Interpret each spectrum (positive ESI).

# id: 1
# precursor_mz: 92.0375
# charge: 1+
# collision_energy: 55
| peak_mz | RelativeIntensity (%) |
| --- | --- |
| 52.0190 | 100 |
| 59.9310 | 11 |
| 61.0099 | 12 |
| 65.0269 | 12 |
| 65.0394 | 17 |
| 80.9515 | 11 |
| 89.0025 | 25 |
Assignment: Precursor loses HCN to 65.0269. Retention time: 814 s.

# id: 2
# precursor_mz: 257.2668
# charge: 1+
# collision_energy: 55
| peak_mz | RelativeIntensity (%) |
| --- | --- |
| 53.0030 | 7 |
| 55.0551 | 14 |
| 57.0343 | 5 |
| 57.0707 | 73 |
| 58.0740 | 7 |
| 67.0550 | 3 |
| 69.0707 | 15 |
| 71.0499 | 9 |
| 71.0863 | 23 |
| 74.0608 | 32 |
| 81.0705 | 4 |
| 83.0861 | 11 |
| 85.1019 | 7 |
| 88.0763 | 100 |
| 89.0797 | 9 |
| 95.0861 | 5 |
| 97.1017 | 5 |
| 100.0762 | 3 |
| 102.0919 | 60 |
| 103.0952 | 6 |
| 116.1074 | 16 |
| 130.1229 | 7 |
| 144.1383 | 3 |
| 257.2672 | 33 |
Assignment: [M+H]+ of C16H33NO; probably Palmitamide, CCCCCCCCCCCCCCCC(N)=O or a near isomer. Class: Fatty Acyls. The selected precursor is its M+1 isotope peak. Retention time: 800 s.

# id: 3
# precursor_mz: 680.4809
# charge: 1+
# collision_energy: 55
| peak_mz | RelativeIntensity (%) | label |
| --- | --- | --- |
| 57.0707 | 39 | C4H9+ |
| 60.8853 | 6 |  |
| 83.0498 | 34 | C5H7O+ |
| 84.0814 | 8 |  |
| 91.0548 | 11 | C7H7+ |
| 96.9501 | 6 |  |
| 103.9126 | 6 |  |
| 105.0339 | 15 | C7H5O+ |
| 105.0705 | 7 | C8H9+ |
| 119.0856 | 37 | C9H11+ |
| 141.0698 | 9 | C11H9+ |
| 147.1170 | 45 | C11H15+ |
| 151.0160 | 6 | C4H8O4P+ |
| 175.0155 | 9 | C6H8O4P+ |
| 179.0857 | 20 | C14H11+ |
| 184.9572 | 6 |  |
| 185.8175 | 6 |  |
| 196.9743 | 8 |  |
| 227.0474 | 8 | C10H12O4P+ |
| 239.0468 | 12 |  |
| 251.0471 | 12 | C12H12O4P+ |
| 327.0784 | 100 |  |
| 328.0807 | 8 |  |
| 337.0239 | 57 |  |
| 383.1413 | 36 | C22H24O4P+ |
| 433.8355 | 6 |  |
| 439.2037 | 24 |  |
| 440.2065 | 6 |  |
| 509.8531 | 6 |  |
| 526.1818 | 6 |  |
| 575.2259 | 5 |  |
| 661.3227 | 6 |  |
Assignment: Ion C42H67NO4P+, likely [M+NH4]+ of C42H63O4P; structure open. Class: Organic phosphoric acids and derivatives. A better scan would help confirm this. Retention time: 806 s.
Ranked candidates for C42H63O4P [M+NH4]+: Tris(2,4-di-tert-butylphenyl)phosphate, CC(C)(C)c1ccc(OP(=O)(Oc2ccc(C(C)(C)C)cc2C(C)(C)C)Oc2ccc(C(C)(C)C)cc2C(C)(C)C)c(C(C)(C)C)c1, p=18%; tris[2-(2,4,4-trimethylpentan-2-yl)phenyl] phosphate, CC(C)(C)CC(C)(C)c1ccccc1OP(=O)(Oc1ccccc1C(C)(C)CC(C)(C)C)Oc1ccccc1C(C)(C)CC(C)(C)C, p=3%; something else, p=79%

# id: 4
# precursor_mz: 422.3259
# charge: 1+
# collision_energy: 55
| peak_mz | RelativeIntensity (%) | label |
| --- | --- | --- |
| 57.0707 | 14 | C4H9+ |
| 60.9121 | 7 |  |
| 61.0080 | 6 |  |
| 61.0181 | 8 |  |
| 68.1008 | 9 |  |
| 71.0863 | 11 | C5H11+ |
| 149.0234 | 100 | C8H5O3+ |
| 157.9787 | 8 |  |
| 159.0446 | 13 | C10H7O2+ |
| 174.8306 | 7 |  |
| 178.0775 | 8 |  |
| 181.0347 | 9 |  |
| 194.9737 | 6 |  |
| 199.0446 | 6 |  |
| 211.0485 | 6 |  |
| 211.9509 | 8 |  |
| 213.1636 | 7 |  |
| 275.0138 | 6 |  |
| 350.8156 | 7 |  |
| 375.1656 | 7 |  |
Assignment: Best ion formula, uncertain: C25H44NO4+. Class: Benzene and substituted derivatives. Retention time: 809 s.

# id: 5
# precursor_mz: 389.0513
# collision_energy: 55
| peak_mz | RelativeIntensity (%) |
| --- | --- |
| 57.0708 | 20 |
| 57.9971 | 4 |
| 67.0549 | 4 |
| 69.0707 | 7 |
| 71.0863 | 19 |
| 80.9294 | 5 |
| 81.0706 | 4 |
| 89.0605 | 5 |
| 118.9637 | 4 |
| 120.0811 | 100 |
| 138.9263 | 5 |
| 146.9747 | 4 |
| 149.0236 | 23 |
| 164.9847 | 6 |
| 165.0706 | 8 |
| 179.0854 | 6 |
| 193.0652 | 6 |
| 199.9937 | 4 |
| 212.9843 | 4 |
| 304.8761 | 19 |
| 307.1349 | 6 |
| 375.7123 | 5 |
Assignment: Fragments with one fitting formula: 149.0236 C8H5O3+, 120.0811 C8H10N+, 71.0863 C5H11+, 69.0707 C5H9+. The spectrum may be mixed. Retention time: 821 s.

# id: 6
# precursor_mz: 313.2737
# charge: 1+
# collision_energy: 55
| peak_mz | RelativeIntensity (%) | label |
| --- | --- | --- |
| 53.0031 | 4 | C3HO+ |
| 55.0551 | 17 | C4H7+ |
| 57.0343 | 33 | C3H5O+ |
| 57.0707 | 100 | C4H9+ |
| 67.0551 | 23 | C5H7+ |
| 69.0706 | 21 | C5H9+ |
| 71.0863 | 45 | C5H11+ |
| 79.0549 | 4 |  |
| 81.0705 | 32 | C6H9+ |
| 83.0862 | 11 | C6H11+ |
| 85.1019 | 19 | C6H13+ |
| 89.0602 | 5 |  |
| 95.0861 | 37 | C7H11+ |
| 97.1016 | 4 |  |
| 109.1017 | 11 | C8H13+ |
| 123.1170 | 4 |  |
| 207.0476 | 4 |  |
| 304.8776 | 4 |  |
Assignment: Tentatively the lipid MG 16:0 (C19H38O4, [M+H-H2O]+). Retention time: 804 s.

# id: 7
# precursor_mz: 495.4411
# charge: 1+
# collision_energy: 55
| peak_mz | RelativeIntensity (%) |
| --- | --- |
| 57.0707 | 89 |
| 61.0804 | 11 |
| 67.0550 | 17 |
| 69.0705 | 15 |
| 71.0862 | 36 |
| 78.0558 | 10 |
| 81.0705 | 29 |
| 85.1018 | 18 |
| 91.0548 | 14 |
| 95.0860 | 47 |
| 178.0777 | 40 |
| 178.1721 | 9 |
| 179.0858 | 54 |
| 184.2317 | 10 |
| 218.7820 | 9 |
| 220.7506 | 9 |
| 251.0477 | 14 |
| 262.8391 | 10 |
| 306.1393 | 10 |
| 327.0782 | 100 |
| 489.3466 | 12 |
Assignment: Fragments with one fitting formula: 95.0860 C7H11+, 91.0548 C7H7+, 85.1018 C6H13+, 81.0705 C6H9+, 78.0558 C2H8NO2+, 71.0862 C5H11+, 69.0705 C5H9+, 67.0550 C5H7+, 57.0707 C4H9+. Retention time: 804 s.

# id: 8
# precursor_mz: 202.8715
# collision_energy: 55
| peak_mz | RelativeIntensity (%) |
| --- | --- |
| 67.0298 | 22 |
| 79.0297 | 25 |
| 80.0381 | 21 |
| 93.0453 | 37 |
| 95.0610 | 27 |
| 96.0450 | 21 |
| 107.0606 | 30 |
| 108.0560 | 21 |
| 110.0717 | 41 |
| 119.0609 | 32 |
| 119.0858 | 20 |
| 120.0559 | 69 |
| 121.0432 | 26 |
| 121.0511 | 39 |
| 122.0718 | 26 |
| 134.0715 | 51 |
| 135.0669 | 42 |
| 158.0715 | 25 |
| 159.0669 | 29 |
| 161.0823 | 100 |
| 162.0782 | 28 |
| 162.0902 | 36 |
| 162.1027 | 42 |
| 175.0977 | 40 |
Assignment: Unassigned. Retention time: 819 s.

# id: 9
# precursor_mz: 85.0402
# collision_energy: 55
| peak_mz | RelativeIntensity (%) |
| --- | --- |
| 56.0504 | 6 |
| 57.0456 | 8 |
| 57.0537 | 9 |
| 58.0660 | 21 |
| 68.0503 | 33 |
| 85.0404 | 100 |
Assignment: Not annotated. The spectrum may be mixed. Retention time: 816 s.

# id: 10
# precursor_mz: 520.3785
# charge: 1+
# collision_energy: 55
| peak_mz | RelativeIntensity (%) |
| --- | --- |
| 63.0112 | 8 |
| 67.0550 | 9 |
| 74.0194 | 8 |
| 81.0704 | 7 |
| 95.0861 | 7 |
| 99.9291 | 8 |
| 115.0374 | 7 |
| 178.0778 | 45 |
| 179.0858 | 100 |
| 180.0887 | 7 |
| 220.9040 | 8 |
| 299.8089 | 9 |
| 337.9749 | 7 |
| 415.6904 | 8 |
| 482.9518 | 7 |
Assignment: Fragments with one fitting formula: 95.0861 C7H11+, 81.0704 C6H9+, 67.0550 C5H7+. Retention time: 808 s.

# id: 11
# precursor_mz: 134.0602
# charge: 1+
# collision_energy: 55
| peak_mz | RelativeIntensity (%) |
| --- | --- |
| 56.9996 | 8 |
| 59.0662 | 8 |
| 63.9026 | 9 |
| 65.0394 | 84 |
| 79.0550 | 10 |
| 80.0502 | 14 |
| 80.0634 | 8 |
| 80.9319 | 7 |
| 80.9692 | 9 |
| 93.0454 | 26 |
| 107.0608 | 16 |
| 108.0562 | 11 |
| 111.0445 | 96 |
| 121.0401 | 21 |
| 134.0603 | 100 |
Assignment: Best ion formula, uncertain: C8H8NO+. Retention time: 815 s.

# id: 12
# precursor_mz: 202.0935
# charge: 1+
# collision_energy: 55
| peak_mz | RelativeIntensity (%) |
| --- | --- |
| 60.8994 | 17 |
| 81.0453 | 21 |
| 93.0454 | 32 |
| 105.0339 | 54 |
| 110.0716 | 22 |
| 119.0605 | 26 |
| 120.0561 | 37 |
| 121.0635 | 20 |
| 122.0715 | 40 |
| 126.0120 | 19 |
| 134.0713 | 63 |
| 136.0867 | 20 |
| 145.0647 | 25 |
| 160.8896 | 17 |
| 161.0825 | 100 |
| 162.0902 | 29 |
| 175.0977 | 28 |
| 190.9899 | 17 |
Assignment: Fragments with one fitting formula: 122.0715 C6H8N3+, 119.0605 C7H7N2+, 110.0716 C5H8N3+. The spectrum may be mixed. Retention time: 818 s.

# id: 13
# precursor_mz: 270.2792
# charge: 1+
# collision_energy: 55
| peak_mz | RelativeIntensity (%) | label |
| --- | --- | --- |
| 55.0551 | 67 | C4H7+ |
| 57.0707 | 73 | C4H9+ |
| 66.0078 | 30 |  |
| 67.0551 | 51 | C5H7+ |
| 69.0706 | 100 | C5H9+ |
| 70.0658 | 49 | C4H8N+ |
| 74.9417 | 25 |  |
| 81.0705 | 81 | C6H9+ |
| 81.1025 | 25 |  |
| 83.0860 | 41 | C6H11+ |
| 95.0496 | 28 |  |
| 95.0861 | 60 | C7H11+ |
| 109.1017 | 30 | C8H13+ |
| 147.0807 | 54 |  |
| 155.0859 | 41 |  |
| 178.1883 | 27 |  |
| 252.2683 | 35 |  |
| 254.0981 | 26 |  |
Assignment: Ion C17H36NO+, likely [M+H]+ of C17H35NO; structure open. Retention time: 802 s.
Ranked candidates for C17H35NO [M+H]+: 1-deoxymethyl-3-dehydrosphinganine, CCCCCCCCCCCCCCCC(=O)CN, p=30%; 2-aminoheptadec-3-en-1-ol, CCCCCCCCCCCCCC=CC(N)CO, p=4%; something else, p=66%

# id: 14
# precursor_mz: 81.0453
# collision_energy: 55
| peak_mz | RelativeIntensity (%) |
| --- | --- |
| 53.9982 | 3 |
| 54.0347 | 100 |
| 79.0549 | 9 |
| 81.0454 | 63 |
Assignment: Precursor loses HCN to 54.0347. Retention time: 808 s.

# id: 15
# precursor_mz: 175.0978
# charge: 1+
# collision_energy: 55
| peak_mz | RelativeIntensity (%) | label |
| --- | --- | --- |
| 50.9885 | 14 |  |
| 61.0527 | 17 |  |
| 61.0923 | 16 |  |
| 67.0299 | 17 | C3H3N2+ |
| 68.0502 | 19 | C4H6N+ |
| 81.0453 | 16 | C4H5N2+ (loss of C5H6N2) |
| 91.0545 | 22 | C7H7+ (loss of C2H4N4) |
| 93.0453 | 29 | C5H5N2+ (loss of C4H6N2) |
| 95.0496 | 24 |  |
| 95.0609 | 27 | C5H7N2+ (loss of C4H4N2) |
| 105.0450 | 20 | C6H5N2+ (loss of C3H6N2) |
| 105.0701 | 16 |  |
| 107.0606 | 37 | C6H7N2+ (loss of C3H4N2) |
| 118.0655 | 53 | C8H8N+ (loss of CH3N3) |
| 121.0760 | 26 | C7H9N2+ (loss of C2H2N2) |
| 132.0811 | 100 |  |
| 133.0760 | 21 | C8H9N2+ (loss of CH2N2) |
| 134.0716 | 89 | C7H8N3+ (loss of C2H3N) |
| 135.0667 | 33 | C6H7N4+ (loss of C3H4) |
| 135.0793 | 41 | C7H9N3+• |
| 136.0744 | 36 | C6H8N4+• |
| 144.0810 | 51 |  |
| 145.0888 | 43 |  |
| 148.0869 | 38 | C8H10N3+ (loss of HCN) |
| 149.0820 | 17 | C7H9N4+ (loss of C2H2) |
| 158.0965 | 21 |  |
| 159.1046 | 20 |  |
| 175.0979 | 51 | C9H11N4+ precursor |
Assignment: Composition C9H11N4+; not identified further. Retention time: 807 s.

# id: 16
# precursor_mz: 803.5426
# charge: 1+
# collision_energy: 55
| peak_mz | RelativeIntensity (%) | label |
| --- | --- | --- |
| 66.0111 | 13 | C4H2O+• |
| 67.9769 | 11 |  |
| 120.8429 | 9 |  |
| 171.0055 | 39 |  |
| 178.0779 | 11 | C14H10+• |
| 186.9898 | 9 |  |
| 189.0160 | 100 | C8H6NaO4+ |
| 223.9439 | 9 |  |
| 301.1404 | 51 |  |
| 304.8690 | 15 |  |
| 316.7690 | 9 |  |
| 413.2652 | 15 |  |
| 428.9582 | 11 |  |
| 483.3322 | 11 | C25H48NaO7+ |
| 563.4120 | 11 | C37H55O4+ |
Assignment: Best ion formula, uncertain: C48H76NaO8+. Retention time: 813 s.

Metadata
Organism: Bacteroides fragilis
Instrument: Thermo Q-Exactive HF
Method: Fmoc-derivatization-LC-HRMS
Treatment: 13C-labelled inulin tracer
Strain: ATCC 25285
Time: 24 h
Material: microbial cells
Sample metadata: sample source: Bacteroides fragilis cells
Project: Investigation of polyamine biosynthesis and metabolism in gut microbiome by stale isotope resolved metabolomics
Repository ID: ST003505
